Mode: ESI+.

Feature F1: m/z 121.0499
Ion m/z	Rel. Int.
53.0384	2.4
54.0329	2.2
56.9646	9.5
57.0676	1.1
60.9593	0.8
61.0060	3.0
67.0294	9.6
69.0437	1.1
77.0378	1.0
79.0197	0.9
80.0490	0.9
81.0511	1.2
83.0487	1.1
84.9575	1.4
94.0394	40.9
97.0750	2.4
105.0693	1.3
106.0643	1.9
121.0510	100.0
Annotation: Tentatively Purine, c1ncc2nc[nH]c2n1 (C5H4N4, [M+H]+). (p = 0.69). Eluted at 7.8 min.
Chance of each structure for C5H4N4 [M+H]+: Purine, c1ncc2nc[nH]c2n1 (69%) | 2,4,7,8-tetrazabicyclo[4.2.1]nona-1(8),2,4,6(9)-tetraene, C1=NC=Nc2cc1[nH]n2 (3%) | not listed (28%)
Peaks: 54.0329 C3H4N+ (loss of C2HN3) | 67.0294 C3H3N2+ (loss of C2H2N2) | 94.0394 C4H4N3+ (loss of HCN) | 121.0510 precursor

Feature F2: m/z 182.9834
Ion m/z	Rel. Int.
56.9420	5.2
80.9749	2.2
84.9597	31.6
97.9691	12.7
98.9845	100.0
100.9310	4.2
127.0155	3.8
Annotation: Reads as inorganic or metal-containing ion. (p = 0.80). Eluted at 7.5 min.

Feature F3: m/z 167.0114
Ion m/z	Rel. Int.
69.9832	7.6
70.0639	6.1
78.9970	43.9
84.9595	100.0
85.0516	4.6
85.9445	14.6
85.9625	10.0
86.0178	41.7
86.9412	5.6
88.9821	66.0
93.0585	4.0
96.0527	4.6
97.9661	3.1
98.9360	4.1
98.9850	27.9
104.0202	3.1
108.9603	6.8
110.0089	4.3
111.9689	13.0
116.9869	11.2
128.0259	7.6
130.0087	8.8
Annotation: Reads as inorganic or metal-containing ion. (p = 0.80). Eluted at 7.5 min.

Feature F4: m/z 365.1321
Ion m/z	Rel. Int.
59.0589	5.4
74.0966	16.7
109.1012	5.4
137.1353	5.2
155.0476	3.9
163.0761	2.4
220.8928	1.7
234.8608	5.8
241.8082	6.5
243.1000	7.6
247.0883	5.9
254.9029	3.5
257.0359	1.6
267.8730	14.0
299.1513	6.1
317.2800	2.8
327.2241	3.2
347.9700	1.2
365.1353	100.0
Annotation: Low-mass fragments fit 109.1012 C8H13+, 74.0966 C4H12N+. Eluted at 7.6 min.

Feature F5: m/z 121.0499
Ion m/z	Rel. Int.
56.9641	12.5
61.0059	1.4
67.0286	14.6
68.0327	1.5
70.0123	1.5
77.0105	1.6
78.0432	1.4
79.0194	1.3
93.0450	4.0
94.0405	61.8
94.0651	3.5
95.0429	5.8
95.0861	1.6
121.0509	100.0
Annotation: Tentatively Purine, c1ncc2nc[nH]c2n1 (C5H4N4, [M+H]+). (p = 0.70). Eluted at 7.8 min.
Chance of each structure for C5H4N4 [M+H]+: Purine, c1ncc2nc[nH]c2n1 (70%) | 2,4,7,8-tetrazabicyclo[4.2.1]nona-1(8),2,4,6(9)-tetraene, C1=NC=Nc2cc1[nH]n2 (3%) | not listed (27%)
Peaks: 67.0286 C3H3N2+ (loss of C2H2N2) | 94.0405 C4H4N3+ (loss of HCN) | 121.0509 precursor

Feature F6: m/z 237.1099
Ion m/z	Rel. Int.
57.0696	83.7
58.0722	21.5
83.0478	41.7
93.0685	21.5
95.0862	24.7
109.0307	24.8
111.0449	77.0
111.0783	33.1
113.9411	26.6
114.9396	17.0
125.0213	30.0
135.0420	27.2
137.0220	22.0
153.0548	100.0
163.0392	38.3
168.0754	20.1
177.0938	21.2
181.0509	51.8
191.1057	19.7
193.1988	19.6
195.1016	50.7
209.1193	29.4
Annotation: Ion formula C13H17O4+; adduct and structure open. A better scan would help confirm this. Eluted at 7.8 min.

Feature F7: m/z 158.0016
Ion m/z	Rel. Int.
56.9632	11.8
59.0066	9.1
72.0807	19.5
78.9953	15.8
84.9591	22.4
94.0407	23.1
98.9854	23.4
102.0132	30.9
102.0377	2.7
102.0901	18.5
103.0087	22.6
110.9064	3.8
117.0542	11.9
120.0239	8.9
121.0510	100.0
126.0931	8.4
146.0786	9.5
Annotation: Unassigned. Eluted at 7.7 min.

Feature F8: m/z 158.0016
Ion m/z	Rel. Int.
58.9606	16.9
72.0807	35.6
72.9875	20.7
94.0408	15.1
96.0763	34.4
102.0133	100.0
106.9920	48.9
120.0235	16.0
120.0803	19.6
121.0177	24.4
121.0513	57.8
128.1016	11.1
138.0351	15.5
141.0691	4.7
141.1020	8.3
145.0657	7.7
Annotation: No annotation. Eluted at 7.8 min.

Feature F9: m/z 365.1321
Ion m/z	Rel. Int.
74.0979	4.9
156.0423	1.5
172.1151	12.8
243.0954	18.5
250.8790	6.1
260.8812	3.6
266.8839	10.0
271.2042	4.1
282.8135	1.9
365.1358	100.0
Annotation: Ion formula probably C20H22NaO5+. A better scan would help confirm this. Eluted at 7.6 min.

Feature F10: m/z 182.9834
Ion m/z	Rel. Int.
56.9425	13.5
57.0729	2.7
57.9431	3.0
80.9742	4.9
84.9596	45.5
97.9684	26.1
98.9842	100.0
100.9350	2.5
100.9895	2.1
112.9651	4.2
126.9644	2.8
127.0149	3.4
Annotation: Reads as inorganic or metal-containing ion. (p = 0.80). Eluted at 7.6 min.

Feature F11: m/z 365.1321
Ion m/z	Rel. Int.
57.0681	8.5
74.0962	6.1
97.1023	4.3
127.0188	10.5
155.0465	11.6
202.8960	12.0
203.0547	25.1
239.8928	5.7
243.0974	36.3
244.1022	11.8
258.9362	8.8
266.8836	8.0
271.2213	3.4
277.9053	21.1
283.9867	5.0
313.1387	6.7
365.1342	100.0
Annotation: Ion formula probably C20H22NaO5+. A better scan would help confirm this. Eluted at 7.6 min.

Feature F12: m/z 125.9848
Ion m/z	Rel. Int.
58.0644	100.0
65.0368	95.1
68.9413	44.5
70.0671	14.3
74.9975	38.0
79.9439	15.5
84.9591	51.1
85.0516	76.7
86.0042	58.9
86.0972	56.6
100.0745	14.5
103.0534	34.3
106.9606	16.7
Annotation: Mass differences fit C2H6O to 79.9439. Eluted at 7.7 min.

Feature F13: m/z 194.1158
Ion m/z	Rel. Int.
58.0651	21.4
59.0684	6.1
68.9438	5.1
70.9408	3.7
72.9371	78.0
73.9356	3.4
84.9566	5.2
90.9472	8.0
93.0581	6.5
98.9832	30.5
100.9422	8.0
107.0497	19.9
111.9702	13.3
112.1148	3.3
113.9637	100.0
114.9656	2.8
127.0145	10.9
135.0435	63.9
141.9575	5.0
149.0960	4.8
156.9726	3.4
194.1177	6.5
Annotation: Ion C11H16NO2+, likely [M+H]+ of C11H15NO2; structure open. Some main peaks are unassigned, so the spectrum may be mixed. Eluted at 7.6 min.

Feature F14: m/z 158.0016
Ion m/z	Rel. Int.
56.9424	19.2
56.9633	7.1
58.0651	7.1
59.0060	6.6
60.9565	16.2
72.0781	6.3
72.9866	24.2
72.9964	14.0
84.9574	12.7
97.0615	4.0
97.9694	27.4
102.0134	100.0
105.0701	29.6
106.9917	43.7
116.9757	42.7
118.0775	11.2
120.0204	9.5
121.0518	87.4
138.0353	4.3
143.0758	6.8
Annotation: No annotation. Eluted at 7.6 min.

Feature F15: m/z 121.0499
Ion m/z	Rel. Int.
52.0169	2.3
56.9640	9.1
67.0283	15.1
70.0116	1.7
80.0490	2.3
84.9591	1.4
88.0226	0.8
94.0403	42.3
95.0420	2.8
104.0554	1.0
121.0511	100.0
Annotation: Ion C5H5N4+, likely [M+H]+ of C5H4N4; structure open. A better scan would help confirm this. (p = 0.88). Eluted at 7.7 min.
Chance of each structure for C5H4N4 [M+H]+: Purine, c1ncc2nc[nH]c2n1 (31%) | 1H-pyrrolo[2,3-d]imidazol-5-imine, N=C1C=c2[nH]cnc2=N1 (12%) | not listed (57%)
Peaks: 67.0283 C3H3N2+ (loss of C2H2N2) | 94.0403 C4H4N3+ (loss of HCN) | 121.0511 precursor

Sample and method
Organism or sample type: Streptomyces sp.
Run details: material: culture broth; strain: CBMAI 2043
Title: Endophytic Streptomyces sp. CBMAI 2043
